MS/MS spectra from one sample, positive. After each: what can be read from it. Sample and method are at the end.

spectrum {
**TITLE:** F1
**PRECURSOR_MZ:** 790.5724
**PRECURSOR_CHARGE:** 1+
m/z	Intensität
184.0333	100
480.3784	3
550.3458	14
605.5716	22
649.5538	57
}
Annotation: Ion formula probably C46H81NO7P+. This scan alone may not settle the call. Some main peaks are unassigned, so the spectrum may be mixed. Elutes at 39.7 min.

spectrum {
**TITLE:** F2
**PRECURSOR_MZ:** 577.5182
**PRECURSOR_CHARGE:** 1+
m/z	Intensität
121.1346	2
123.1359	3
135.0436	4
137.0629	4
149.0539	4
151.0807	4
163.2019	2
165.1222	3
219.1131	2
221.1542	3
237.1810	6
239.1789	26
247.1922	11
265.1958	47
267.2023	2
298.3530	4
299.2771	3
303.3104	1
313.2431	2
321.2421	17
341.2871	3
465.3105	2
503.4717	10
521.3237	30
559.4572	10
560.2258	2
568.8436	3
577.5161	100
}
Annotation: C37H69O4+; most likely C37H70O5 as [M+H-H2O]+. No structure assigned. This scan alone may not settle the call. Elutes at 36.4 min.
Fragment ions: 135.0436 = C8H7O2+; 221.1542 = C14H21O2+; 239.1789 = C18H23+; 265.1958 = C20H25+; 321.2421 = C20H33O3+; 577.5161 = C37H69O4+ precursor

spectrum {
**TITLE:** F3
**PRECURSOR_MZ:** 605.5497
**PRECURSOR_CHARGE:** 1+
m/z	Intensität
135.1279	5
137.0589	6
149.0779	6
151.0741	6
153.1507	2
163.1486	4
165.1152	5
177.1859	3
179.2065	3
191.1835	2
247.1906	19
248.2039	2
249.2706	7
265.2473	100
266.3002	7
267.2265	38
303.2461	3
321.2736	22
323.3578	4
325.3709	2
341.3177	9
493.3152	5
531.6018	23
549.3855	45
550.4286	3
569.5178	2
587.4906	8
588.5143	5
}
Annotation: Ion formula probably C39H73O4+. Some main peaks are unassigned, so the spectrum may be mixed. Elutes at 38.4 min.

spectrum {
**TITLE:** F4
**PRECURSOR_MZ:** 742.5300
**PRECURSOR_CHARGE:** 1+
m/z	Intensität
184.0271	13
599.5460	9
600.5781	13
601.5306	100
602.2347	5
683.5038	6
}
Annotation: Ion formula probably C39H78NNaO8P+. This scan alone may not settle the call. Elutes at 39.6 min.
Fragment ions: 601.5306 = C36H74O4P+; 683.5038 = C39H72O7P+ loss of H6NNaO

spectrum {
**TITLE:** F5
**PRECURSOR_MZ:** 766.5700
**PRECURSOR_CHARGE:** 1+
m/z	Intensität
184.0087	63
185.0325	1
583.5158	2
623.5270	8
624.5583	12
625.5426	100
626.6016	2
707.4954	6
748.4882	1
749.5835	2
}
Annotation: Ion formula probably C44H81NO7P+. This scan alone may not settle the call. Elutes at 36.8 min.
Fragment ions: 707.4954 = C41H72O7P+ loss of C3H9N

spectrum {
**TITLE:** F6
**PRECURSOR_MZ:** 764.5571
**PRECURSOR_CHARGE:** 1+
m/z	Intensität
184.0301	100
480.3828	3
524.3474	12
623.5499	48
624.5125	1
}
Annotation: Ion formula probably C44H79NO7P+. This scan alone may not settle the call. Elutes at 37.5 min.
Fragment ions: 524.3474 = C29H51NO5P+; 623.5499 = C39H76O3P+

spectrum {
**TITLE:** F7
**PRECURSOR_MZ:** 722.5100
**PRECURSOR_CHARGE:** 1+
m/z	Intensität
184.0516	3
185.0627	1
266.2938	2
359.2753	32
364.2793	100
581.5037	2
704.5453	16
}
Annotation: Ion formula probably C41H73NO7P+. This scan alone may not settle the call. Elutes at 39.6 min.

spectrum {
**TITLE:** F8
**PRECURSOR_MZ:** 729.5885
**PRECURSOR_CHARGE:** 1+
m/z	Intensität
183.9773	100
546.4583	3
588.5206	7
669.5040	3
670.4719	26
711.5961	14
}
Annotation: Ion formula probably C41H82N2O6P+. This scan alone may not settle the call. Some main peaks are unassigned, so the spectrum may be mixed. Elutes at 37.8 min.

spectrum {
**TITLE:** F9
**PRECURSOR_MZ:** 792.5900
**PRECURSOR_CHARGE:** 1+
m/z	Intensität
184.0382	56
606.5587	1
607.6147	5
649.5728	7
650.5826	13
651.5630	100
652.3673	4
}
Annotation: Ion formula probably C46H83NO7P+. This scan alone may not settle the call. Elutes at 39.0 min.
Fragment ions: 184.0382 = C11H6NO2+; 607.6147 = C44H79+

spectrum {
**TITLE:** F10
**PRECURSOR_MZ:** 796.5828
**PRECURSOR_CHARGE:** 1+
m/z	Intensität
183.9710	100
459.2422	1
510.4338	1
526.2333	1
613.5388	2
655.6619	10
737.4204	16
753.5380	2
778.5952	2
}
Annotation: Ion formula probably C45H83NO8P+. This scan alone may not settle the call. Some main peaks are unassigned, so the spectrum may be mixed. Elutes at 39.9 min.

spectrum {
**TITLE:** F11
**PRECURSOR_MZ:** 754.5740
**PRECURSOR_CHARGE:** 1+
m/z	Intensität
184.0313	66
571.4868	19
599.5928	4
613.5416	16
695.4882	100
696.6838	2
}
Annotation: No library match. Tentative formulas, best first: C43H81NO7P+, score 0.36. Elutes at 39.3 min.

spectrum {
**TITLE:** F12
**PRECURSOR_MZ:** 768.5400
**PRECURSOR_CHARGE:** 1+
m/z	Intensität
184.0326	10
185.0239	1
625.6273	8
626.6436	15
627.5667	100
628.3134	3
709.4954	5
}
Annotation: Ion formula probably C43H77NO8P+. What was isolated is the M+2 isotope of that ion. Elutes at 39.7 min.

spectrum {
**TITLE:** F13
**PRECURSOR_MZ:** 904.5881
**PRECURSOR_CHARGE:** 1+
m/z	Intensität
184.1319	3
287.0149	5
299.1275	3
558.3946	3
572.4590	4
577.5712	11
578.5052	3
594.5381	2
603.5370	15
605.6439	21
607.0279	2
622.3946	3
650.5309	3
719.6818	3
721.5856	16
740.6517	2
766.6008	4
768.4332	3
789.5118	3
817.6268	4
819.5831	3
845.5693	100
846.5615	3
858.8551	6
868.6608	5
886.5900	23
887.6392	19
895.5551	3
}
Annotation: Ion formula probably C47H87NO13P+. This scan alone may not settle the call. Elutes at 36.4 min.

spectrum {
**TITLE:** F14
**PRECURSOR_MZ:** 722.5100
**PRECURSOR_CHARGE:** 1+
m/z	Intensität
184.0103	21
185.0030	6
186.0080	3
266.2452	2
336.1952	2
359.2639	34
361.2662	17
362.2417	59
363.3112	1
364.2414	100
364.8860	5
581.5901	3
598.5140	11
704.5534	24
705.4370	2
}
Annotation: Ion formula probably C41H73NO7P+. Elutes at 38.5 min.

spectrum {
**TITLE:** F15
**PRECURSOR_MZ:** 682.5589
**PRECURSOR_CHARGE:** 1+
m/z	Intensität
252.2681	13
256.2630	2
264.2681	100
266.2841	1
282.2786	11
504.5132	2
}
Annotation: Likely the lipid HexCer 34:1;O2 (C40H77NO8, [M+H-H2O]+). Elutes at 38.5 min.
Fragment ions: 252.2681 = C17H34N+; 264.2681 = C18H34N+; 282.2786 = C18H36NO+

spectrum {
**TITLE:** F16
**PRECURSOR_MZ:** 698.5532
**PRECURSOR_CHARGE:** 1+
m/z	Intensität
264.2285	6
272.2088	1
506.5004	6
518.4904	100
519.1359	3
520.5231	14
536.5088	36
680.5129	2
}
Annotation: C40H76NO8+; most likely C40H75NO8 as [M+H]+. No structure assigned. This scan alone may not settle the call. Elutes at 37.5 min.
Fragment ions: 518.4904 = C34H64NO2+

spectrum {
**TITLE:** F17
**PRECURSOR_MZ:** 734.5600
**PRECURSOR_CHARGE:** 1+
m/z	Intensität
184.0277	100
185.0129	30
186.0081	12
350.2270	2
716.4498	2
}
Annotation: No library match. Tentative formulas, best first: C40H82NO6P2+, score 0.22. Elutes at 40.1 min.

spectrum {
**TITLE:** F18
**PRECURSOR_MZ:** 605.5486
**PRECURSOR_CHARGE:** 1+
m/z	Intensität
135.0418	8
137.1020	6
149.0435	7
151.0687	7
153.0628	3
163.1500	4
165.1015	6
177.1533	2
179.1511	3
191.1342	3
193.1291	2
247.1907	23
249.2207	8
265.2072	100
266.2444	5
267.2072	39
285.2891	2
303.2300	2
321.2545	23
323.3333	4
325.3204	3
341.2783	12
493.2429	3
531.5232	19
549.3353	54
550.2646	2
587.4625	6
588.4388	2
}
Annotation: Composition C39H73O4+; not identified further. This scan alone may not settle the call. Elutes at 36.4 min.

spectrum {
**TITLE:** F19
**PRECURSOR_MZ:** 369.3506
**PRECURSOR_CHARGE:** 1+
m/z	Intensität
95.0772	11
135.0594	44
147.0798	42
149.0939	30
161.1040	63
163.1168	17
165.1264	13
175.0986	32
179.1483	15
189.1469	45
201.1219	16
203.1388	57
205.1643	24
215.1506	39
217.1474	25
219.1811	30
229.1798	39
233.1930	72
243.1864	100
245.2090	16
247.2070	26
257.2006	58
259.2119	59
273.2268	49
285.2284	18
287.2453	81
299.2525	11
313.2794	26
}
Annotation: Composition C27H45+; not identified further. This scan alone may not settle the call. Some main peaks are unassigned, so the spectrum may be mixed. Elutes at 39.9 min.

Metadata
Source: Homo sapiens
MS platform: LTQ Orbitrap Velos
Preparation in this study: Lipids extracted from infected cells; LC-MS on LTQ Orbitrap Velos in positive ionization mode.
Strain: 2B4
Method: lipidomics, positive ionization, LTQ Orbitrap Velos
Dose: MOI 5
Treatment: icSARS-CoV infection
Time: 12 h post-infection
Material: cells
Title: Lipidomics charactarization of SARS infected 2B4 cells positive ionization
